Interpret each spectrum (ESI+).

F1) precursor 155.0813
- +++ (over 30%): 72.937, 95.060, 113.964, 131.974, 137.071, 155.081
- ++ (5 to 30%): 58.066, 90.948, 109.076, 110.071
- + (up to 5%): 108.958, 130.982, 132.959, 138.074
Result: Ion C7H11N2O2+, likely [M+H]+ of C7H10N2O2; structure open. Some main peaks are unassigned, so the spectrum may be mixed. RT 0.3 min.

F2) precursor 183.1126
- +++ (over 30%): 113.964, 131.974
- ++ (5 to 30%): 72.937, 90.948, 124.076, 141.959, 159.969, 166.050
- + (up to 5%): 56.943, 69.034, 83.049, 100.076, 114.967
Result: Best ion formula, uncertain: C9H15N2O2+. Possibly formed in the source. Some main peaks are unassigned, so the spectrum may be mixed. RT 0.5 min.

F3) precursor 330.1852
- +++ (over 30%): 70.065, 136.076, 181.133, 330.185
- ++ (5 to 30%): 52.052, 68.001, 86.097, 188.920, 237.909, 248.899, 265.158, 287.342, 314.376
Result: By mass alone: 136.076 C8H10NO+, 86.097 C5H12N+, 70.065 C4H8N+. RT 2.4 min.

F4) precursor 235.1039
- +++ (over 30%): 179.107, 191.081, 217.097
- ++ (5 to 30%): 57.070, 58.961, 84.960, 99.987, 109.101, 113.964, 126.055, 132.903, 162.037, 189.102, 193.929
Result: By mass alone: 109.101 C8H13+, 57.070 C4H9+. RT 2.9 min.

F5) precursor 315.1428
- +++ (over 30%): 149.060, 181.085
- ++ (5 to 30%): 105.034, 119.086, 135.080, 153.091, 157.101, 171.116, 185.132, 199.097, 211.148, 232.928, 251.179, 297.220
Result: Best ion formula, uncertain: C15H23O7+. Estimated probability 0.52. RT 3.1 min.
Peak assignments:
105.034 C7H5O+
119.086 C9H11+
135.080 C9H11O+
149.060 C9H9O2+
153.091 C9H13O2+
157.101 C12H13+
171.116 C13H15+
181.085 C10H13O3+
185.132 C14H17+
199.097 C10H15O4+

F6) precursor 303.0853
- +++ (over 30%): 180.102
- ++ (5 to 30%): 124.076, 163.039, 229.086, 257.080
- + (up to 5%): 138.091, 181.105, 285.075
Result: Ion C16H15O6+, likely [M+H]+ of C16H14O6; structure open. Some main peaks are unassigned, so the spectrum may be mixed. RT 3.2 min.

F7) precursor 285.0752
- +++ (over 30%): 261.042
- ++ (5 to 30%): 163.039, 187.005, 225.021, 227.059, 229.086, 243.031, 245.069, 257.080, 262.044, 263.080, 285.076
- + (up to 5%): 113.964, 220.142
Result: Ion C16H13O5+, likely [M+H]+ of C16H12O5; structure open. Some main peaks are unassigned, so the spectrum may be mixed. RT 3.2 min.

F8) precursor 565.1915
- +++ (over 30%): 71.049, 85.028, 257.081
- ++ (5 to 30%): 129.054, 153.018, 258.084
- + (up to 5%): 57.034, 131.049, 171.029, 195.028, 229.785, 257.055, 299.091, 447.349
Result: Tentatively CC1OC(OCC2OC(Oc3cc(O)c4c(c3)OC(c3ccccc3)CC4=O)C(O)C(O)C2O)C(O)C(O)C1O or a related isomer (C27H32O13, [M+H]+). Class: Flavonoids. Estimated probability 0.53. RT 3.7 min.
Possible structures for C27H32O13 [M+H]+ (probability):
CC1OC(OCC2OC(Oc3cc(O)c4c(c3)OC(c3ccccc3)CC4=O)C(O)C(O)C2O)C(O)C(O)C1O: 0.33
Pinocembrin 7-rhamnosylglucoside, CC1OC(OC2C(Oc3cc(O)c4c(c3)OC(c3ccccc3)CC4=O)OC(CO)C(O)C2O)C(O)C(O)C1O: 0.11
not listed: 0.56
Peak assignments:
71.049 C4H7O+
85.028 C4H5O2+
129.054 C6H9O3+
131.049 C9H7O+
153.018 C7H5O4+
195.028 C9H7O5+
257.081 C15H13O4+

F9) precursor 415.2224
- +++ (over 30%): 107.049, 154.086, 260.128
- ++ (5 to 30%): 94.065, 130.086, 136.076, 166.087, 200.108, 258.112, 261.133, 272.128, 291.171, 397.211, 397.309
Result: Ion C23H31N2O5+, likely [M+H]+ of C23H30N2O5; structure open. Estimated probability 0.78. RT 4.1 min.
Peak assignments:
94.065 C6H8N+
107.049 C7H7O+
130.086 C6H12NO2+
136.076 C8H10NO+
154.086 C8H12NO2+
166.087 C9H12NO2+
258.112 C15H16NO3+
260.128 C15H18NO3+
272.128 C16H18NO3+
291.171 C16H23N2O3+
397.211 C23H29N2O4+ loss of H2O

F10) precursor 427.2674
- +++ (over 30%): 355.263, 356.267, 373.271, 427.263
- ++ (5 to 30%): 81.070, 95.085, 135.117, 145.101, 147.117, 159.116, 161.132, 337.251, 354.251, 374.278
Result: By mass alone: 161.132 C12H17+, 159.116 C12H15+, 147.117 C11H15+, 145.101 C11H13+, 135.117 C10H15+, 95.085 C7H11+, 81.070 C6H9+. RT 4.4 min.

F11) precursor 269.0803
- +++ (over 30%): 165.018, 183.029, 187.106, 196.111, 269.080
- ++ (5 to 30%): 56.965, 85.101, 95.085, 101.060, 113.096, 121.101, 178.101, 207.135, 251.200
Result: Best ion formula, uncertain: C16H13O4+. This ion alone may not settle the call. Some main peaks are unassigned, so the spectrum may be mixed. RT 5.1 min.

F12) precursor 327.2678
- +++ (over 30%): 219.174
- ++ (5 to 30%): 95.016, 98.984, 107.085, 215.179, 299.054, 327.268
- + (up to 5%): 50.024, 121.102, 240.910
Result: Best ion formula, uncertain: C23H35O+. Estimated probability 0.50. RT 5.2 min.
Possible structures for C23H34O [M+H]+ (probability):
C=C(C)C1CCC(C)=CC1c1c(CCC)cc(CCC)cc1OC: 0.16
C=C(C)C1CCC(C)=CC1c1c(O)cc(CCCC)cc1C(C)C: 0.07
not listed: 0.77
Peak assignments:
107.085 C8H11+
121.102 C9H13+
215.179 C16H23+
219.174 C15H23O+
327.268 C23H35O+ precursor

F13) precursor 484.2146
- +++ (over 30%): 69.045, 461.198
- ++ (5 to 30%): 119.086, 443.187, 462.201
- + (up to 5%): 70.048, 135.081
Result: By mass alone: 119.086 C9H11+, 69.045 C3H5N2+. RT 5.5 min.

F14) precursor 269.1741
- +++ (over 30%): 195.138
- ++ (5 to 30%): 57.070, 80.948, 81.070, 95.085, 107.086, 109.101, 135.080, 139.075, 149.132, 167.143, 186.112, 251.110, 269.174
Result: Ion C15H25O4+, likely [M+H]+ of C15H24O4; structure open. Estimated probability 0.83. RT 5.6 min.
Peak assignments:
57.070 C4H9+
81.070 C6H9+
95.085 C7H11+
107.086 C8H11+
109.101 C8H13+
135.080 C9H11O+
139.075 C8H11O2+
149.132 C11H17+
167.143 C11H19O+
195.138 C12H19O2+ loss of C3H6O2
269.174 C15H25O4+ precursor

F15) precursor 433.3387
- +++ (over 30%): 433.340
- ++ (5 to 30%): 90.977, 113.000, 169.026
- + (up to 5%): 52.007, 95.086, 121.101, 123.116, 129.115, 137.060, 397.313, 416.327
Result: By mass alone: 123.116 C9H15+, 121.101 C9H13+, 95.086 C7H11+. RT 7.2 min.

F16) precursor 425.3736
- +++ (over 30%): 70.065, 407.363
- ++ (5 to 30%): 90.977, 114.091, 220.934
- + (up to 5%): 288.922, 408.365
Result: Best ion formula, uncertain: C25H49N2O3+. Estimated probability 0.60. RT 7.5 min.
Peak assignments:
70.065 C4H8N+
114.091 C6H12NO+
407.363 C25H47N2O2+ loss of H2O

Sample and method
Organism or sample type: Mus musculus
MS platform: Q Exactive
Preparation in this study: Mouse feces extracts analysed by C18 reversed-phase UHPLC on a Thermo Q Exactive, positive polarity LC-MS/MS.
Sample: medium: high-fat diet; material: feces; genotype: wild type
Study: SEED - Fpr1
